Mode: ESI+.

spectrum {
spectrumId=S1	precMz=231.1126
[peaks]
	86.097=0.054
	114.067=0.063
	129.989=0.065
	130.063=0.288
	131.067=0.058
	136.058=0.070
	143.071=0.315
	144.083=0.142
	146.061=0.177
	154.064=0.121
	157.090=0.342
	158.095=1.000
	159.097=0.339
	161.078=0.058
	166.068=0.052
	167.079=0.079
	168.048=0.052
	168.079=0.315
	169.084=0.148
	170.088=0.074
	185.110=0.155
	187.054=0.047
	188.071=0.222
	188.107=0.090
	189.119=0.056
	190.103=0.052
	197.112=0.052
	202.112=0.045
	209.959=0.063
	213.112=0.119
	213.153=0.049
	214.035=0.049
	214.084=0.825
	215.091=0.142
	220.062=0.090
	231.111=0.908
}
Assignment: Composition C13H15N2O2+; not identified further. A better scan would help confirm this. Elutes at 131 s.

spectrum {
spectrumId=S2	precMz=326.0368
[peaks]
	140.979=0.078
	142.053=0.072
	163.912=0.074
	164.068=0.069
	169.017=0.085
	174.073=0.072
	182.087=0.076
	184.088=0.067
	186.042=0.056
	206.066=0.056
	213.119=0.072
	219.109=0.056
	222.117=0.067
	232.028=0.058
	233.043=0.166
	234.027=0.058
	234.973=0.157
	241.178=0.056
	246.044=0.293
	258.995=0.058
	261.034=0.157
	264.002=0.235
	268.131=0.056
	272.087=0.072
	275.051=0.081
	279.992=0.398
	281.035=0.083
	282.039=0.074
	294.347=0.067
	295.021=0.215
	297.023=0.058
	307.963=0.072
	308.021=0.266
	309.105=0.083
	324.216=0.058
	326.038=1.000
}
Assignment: Tentative composition C11H12N5O3S2+. A better scan would help confirm this. Elutes at 121 s.

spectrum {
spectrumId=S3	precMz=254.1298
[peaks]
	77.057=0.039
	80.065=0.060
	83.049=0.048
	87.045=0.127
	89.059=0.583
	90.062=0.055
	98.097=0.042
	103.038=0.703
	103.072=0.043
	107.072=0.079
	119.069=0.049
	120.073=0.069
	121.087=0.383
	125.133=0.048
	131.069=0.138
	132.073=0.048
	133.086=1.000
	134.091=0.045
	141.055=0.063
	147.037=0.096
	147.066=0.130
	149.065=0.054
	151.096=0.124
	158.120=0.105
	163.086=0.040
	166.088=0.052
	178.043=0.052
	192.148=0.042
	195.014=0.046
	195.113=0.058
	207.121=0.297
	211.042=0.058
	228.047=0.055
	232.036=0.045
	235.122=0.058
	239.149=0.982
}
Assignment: Formula: undetermined. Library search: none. Elutes at 112 s.

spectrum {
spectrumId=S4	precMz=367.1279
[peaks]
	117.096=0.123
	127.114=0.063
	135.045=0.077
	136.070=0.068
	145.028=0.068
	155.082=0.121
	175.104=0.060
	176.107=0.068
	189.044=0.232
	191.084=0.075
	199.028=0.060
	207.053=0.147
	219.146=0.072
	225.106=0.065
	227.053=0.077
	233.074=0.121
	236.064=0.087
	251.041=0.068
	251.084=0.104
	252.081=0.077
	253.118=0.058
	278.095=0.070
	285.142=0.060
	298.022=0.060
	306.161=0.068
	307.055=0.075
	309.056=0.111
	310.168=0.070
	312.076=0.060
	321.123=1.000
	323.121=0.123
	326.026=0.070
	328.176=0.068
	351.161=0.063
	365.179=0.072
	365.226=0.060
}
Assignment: Tentative composition C18H18F3N2O3+. A better scan would help confirm this. Elutes at 129 s.

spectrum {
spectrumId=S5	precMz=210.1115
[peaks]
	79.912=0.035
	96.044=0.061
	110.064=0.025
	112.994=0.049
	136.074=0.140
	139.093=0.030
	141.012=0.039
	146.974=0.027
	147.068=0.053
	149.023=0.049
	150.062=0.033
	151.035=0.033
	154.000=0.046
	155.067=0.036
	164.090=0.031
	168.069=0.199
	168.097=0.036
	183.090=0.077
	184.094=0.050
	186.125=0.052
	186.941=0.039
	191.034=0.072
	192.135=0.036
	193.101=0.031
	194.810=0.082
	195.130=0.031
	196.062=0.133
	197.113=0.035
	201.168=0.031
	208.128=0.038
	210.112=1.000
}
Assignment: Tentative composition C11H16NO3+. A better scan would help confirm this. Elutes at 124 s.

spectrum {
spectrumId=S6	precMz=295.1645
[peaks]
	86.095=0.076 C5H12N+
	96.040=0.062
	99.045=0.070 C5H7O2+ (C10H16N2O2 lost)
	114.056=0.079
	128.984=0.114
	129.068=0.062
	130.084=0.087
	136.075=1.000 C8H10NO+ (C7H13NO3 lost)
	137.078=0.103
	150.055=0.087 C8H8NO2+ (C7H15NO2 lost)
	155.086=0.062 C12H11+ (C3H12N2O4 lost)
	158.059=0.079 C10H8NO+ (C5H15NO3 lost)
	160.029=0.079
	163.096=0.095 C7H15O4+ (C8H8N2 lost)
	165.097=0.084
	180.149=0.079
	182.046=0.060
	182.096=0.068 C13H12N+ (C2H11NO4 lost)
	189.070=0.062
	191.052=0.070
	204.100=0.062 C12H14NO2+ (C3H9NO2 lost)
	207.998=0.095
	208.106=0.092
	220.138=0.070
	232.932=0.079
	237.883=0.068
	245.130=0.065
	247.143=0.073 C14H19N2O2+ (CH4O2 lost)
	249.159=0.152 C14H21N2O2+ (CH2O2 lost)
	252.058=0.087
	262.143=0.073
	268.116=0.065
	272.014=0.068
	274.016=0.092
	293.150=0.252
	295.163=0.263 C15H23N2O4+ (precursor)
}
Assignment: [M+H]+ of C15H22N2O4; a weak lead is H-Tyr-Leu-OH, CC(C)CC(NC(=O)C(N)Cc1ccc(O)cc1)C(=O)O or something close to it. Likely class: Carboxylic acids and derivatives. Elutes at 127 s.
Structure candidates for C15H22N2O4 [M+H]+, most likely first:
  H-Tyr-Leu-OH, CC(C)CC(NC(=O)C(N)Cc1ccc(O)cc1)C(=O)O, p=0.14
  H-Leu-Tyr-OH, CC(C)CC(N)C(=O)NC(Cc1ccc(O)cc1)C(=O)O, p=0.04
  H-Tyr-Ile-OH, CCC(C)C(NC(=O)C(N)Cc1ccc(O)cc1)C(=O)O, p=0.04
  other, p=0.78

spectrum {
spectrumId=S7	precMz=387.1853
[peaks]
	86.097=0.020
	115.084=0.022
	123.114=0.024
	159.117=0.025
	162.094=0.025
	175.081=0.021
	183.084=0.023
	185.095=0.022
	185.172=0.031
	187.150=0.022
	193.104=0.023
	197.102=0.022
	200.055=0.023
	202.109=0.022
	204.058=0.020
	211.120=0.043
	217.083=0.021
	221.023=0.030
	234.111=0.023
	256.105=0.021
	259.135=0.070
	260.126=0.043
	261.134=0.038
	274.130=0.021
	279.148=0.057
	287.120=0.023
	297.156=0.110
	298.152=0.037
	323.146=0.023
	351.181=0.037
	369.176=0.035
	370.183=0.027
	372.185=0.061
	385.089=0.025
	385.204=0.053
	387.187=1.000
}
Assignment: Low-mass fragments fit 159.117 C12H15+, 86.097 C5H12N+. Often a marker: 86.097 (leucine or isoleucine immonium); isomers are possible. Formula: undetermined. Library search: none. Elutes at 135 s.

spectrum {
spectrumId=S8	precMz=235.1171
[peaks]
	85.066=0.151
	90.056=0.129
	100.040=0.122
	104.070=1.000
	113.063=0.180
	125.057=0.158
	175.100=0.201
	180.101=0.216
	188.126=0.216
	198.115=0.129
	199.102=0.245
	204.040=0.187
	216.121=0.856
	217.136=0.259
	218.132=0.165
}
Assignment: Low-mass fragments fit 104.070 C4H10NO2+, 100.040 C4H6NO2+, 90.056 C3H8NO2+. Formula: undetermined. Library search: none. Elutes at 111 s.

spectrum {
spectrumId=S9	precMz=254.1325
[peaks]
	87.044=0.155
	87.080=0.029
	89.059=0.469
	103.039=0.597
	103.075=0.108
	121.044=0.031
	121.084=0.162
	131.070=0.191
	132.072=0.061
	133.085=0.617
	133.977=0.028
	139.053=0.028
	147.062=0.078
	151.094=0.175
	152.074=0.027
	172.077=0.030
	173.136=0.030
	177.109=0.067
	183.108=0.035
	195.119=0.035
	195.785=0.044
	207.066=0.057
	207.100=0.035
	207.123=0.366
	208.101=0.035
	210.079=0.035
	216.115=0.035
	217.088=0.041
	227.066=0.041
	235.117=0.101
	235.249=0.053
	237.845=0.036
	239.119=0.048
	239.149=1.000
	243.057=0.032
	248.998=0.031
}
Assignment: Low-mass fragments fit 89.059 C4H9O2+, 87.044 C4H7O2+. Often a marker: 89.059 (polyethylene glycol unit); isomers are possible. Formula: undetermined. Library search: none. Elutes at 113 s.

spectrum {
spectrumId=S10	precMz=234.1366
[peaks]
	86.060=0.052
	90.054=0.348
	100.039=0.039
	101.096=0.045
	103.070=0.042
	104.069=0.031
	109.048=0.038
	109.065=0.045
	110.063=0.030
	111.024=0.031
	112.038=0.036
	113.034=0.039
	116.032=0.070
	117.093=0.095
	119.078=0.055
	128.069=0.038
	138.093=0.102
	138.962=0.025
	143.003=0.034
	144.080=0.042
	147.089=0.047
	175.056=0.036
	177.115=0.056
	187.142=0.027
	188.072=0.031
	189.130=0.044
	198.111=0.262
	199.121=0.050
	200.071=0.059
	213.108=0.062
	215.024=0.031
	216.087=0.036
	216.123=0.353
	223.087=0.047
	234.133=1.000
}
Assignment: Low-mass fragments fit 86.060 C4H8NO+. Formula: undetermined. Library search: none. Elutes at 116 s.

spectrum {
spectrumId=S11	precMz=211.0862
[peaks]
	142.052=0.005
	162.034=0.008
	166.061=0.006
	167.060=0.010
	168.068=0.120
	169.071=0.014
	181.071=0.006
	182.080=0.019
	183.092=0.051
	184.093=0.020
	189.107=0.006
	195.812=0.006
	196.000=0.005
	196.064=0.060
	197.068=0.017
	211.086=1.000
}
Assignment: Composition C13H11N2O+; not identified further. A better scan would help confirm this. Elutes at 104 s.

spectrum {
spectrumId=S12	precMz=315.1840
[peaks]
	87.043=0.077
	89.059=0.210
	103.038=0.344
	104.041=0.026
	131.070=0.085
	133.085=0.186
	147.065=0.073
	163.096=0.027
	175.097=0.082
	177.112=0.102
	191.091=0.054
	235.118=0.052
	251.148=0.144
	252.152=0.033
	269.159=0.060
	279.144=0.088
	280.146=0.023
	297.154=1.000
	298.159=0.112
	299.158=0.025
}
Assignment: Likely magnesium adduct ion: MgC15H31O3S+. Elutes at 130 s.

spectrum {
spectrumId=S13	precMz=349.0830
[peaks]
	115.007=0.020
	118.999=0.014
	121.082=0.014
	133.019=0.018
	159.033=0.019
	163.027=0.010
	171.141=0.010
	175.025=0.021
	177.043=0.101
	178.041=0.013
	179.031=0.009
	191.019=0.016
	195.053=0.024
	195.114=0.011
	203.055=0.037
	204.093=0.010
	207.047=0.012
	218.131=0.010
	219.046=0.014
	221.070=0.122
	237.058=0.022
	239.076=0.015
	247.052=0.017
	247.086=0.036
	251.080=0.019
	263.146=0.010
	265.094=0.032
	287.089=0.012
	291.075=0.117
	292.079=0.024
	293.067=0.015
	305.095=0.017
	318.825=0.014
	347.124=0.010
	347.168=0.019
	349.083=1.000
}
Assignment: Likely calcium adduct ion: CaC12H21O9+. Elutes at 132 s.

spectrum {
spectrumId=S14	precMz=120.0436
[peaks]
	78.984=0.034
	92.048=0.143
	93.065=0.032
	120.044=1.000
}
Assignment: Composition C7H6NO+; not identified further. A better scan would help confirm this. Elutes at 129 s.

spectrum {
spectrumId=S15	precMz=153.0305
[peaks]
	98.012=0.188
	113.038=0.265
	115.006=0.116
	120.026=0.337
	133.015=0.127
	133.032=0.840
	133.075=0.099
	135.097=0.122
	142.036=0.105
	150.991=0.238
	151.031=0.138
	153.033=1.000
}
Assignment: Low-mass fragments fit 113.038 C9H5+. Formula: undetermined. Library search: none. Elutes at 113 s.

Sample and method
Organism or sample type: Homo sapiens
Acquired on: maXis impact HD
Study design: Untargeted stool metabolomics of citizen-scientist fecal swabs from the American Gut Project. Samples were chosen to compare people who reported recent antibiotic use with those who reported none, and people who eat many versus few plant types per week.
Material: stool (fecal swab)
Method: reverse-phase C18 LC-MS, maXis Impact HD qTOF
Extract: 90% ethanol-water
Title: American Gut Phase 1 - Metabolomics
Keywords: human, stool, fecal, metabolome
